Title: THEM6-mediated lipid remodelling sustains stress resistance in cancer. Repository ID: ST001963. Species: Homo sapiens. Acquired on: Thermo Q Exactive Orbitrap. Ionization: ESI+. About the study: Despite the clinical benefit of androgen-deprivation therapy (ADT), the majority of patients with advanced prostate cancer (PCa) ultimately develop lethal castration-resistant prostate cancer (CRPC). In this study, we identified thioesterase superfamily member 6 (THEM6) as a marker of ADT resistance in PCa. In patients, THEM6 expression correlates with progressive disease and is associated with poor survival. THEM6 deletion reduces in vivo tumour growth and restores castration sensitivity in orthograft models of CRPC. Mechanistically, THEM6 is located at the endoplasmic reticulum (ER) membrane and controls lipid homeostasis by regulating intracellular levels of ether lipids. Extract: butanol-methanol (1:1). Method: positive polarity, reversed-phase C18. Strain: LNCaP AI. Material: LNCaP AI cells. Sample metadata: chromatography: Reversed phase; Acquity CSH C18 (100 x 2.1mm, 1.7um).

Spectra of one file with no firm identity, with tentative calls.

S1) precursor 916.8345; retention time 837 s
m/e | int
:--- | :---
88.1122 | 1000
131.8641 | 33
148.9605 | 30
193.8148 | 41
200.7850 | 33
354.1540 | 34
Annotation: Ion formula probably C58H110NO6+. Confidence 0.85.

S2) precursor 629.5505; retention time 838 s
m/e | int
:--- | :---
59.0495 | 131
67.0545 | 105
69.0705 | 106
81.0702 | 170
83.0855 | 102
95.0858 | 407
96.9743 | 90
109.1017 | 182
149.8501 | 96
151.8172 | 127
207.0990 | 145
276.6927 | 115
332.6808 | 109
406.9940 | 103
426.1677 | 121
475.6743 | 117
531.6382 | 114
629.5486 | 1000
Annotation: By mass alone: 109.1017 C8H13+, 95.0858 C7H11+, 83.0855 C6H11+, 81.0702 C6H9+, 69.0705 C5H9+, 67.0545 C5H7+, 59.0495 C3H7O+. Ranked ion formulas (unconfirmed): C41H73O4+ (score 0.41, explains 45%). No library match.

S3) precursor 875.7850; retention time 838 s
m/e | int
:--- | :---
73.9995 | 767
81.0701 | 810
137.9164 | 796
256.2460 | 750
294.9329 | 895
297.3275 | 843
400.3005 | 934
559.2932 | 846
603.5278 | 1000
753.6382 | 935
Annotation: Ion formula probably C54H103N2O6+. Another ion of the same compound would help confirm this.

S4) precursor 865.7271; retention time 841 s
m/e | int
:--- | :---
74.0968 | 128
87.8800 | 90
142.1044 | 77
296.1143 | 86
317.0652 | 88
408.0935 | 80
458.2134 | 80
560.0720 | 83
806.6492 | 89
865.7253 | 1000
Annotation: Composition C54H98NaO6+; not identified further. Another ion of the same compound would help confirm this.

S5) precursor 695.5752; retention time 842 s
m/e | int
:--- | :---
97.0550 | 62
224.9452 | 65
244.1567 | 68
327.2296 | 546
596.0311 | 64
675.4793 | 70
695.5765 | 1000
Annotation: Tentatively the lipid CE 20:4 (C47H76O2, [M+Na]+). Confidence 0.61.

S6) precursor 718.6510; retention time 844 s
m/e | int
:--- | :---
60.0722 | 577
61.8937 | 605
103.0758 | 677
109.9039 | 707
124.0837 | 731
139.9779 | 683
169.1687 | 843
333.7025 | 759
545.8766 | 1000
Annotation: Ion formula probably C49H84NO2+. Some main peaks are unassigned, so the spectrum may be mixed.

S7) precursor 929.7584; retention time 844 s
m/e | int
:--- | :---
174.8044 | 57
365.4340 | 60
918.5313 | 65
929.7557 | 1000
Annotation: Composition C59H102NaO6+; not identified further. Another ion of the same compound would help confirm this.

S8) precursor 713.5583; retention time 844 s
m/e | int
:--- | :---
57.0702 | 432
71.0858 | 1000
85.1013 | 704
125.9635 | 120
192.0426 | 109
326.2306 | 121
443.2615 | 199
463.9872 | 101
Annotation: By mass alone: 85.1013 C6H13+, 71.0858 C5H11+, 57.0702 C4H9+. No formula scored well. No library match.
